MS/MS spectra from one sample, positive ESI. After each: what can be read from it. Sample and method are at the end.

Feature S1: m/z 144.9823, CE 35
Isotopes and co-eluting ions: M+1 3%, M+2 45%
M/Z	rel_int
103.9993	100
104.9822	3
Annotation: Likely inorganic or metal-containing ion. A better scan would help confirm this. tR 3246 s.

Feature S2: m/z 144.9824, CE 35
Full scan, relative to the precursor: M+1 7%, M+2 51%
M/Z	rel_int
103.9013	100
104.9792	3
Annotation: Likely inorganic or metal-containing ion. A better scan would help confirm this. tR 3252 s.

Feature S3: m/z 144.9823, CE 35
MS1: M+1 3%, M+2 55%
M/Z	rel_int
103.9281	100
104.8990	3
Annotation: Likely inorganic or metal-containing ion. A better scan would help confirm this. tR 3270 s.

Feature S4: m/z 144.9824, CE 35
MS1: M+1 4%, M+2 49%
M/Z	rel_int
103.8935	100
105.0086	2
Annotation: Likely inorganic or metal-containing ion. tR 3122 s.

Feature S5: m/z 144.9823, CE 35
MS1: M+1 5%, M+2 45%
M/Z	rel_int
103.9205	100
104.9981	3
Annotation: Likely inorganic or metal-containing ion. tR 3156 s.

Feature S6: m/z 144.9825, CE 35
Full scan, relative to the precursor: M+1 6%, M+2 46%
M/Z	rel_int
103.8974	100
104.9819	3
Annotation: Likely inorganic or metal-containing ion. A better scan would help confirm this. tR 3262 s.

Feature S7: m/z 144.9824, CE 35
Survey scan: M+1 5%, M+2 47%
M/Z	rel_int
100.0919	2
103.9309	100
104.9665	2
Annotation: Likely inorganic or metal-containing ion. A better scan would help confirm this. tR 3133 s.

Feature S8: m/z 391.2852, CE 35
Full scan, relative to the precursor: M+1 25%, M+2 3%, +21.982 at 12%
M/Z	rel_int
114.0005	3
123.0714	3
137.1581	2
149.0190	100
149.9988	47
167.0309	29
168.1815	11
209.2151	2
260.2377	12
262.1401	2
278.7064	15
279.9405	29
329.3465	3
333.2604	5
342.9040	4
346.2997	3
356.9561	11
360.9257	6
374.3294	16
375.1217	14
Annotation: Best ion formula, uncertain: C24H39O4+. Some main peaks are unassigned, so the spectrum may be mixed. tR 3174 s.

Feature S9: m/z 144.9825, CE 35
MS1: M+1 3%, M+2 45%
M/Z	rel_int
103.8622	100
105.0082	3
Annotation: Likely inorganic or metal-containing ion. A better scan would help confirm this. tR 3254 s.

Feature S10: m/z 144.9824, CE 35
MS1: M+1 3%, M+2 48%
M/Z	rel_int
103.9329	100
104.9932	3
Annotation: Likely inorganic or metal-containing ion. A better scan would help confirm this. tR 3257 s.

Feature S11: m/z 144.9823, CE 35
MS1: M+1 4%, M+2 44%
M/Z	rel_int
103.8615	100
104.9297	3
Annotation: Likely inorganic or metal-containing ion. tR 3297 s.

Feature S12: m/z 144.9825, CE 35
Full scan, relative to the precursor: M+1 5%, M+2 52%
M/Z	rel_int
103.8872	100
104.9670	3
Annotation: Likely inorganic or metal-containing ion. A better scan would help confirm this. tR 3265 s.

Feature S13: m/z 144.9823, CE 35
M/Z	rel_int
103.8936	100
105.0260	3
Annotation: Likely inorganic or metal-containing ion. A better scan would help confirm this. tR 3268 s.

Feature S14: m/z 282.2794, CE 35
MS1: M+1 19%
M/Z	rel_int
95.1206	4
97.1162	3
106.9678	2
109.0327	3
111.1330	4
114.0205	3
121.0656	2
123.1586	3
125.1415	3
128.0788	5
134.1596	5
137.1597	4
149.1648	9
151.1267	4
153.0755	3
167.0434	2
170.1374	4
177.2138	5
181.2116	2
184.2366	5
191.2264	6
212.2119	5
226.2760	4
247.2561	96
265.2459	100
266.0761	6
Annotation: Best ion formula, uncertain: C18H36NO+. A better scan would help confirm this. Some main peaks are unassigned, so the spectrum may be mixed. tR 3307 s.

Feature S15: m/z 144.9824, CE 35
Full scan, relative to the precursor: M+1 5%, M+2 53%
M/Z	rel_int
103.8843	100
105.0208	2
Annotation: Likely inorganic or metal-containing ion. tR 3196 s.

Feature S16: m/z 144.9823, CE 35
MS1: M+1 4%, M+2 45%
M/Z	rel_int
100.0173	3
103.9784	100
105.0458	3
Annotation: Likely inorganic or metal-containing ion. tR 3130 s.

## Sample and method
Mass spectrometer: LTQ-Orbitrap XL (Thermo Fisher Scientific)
This injection: blank or medium control
Project: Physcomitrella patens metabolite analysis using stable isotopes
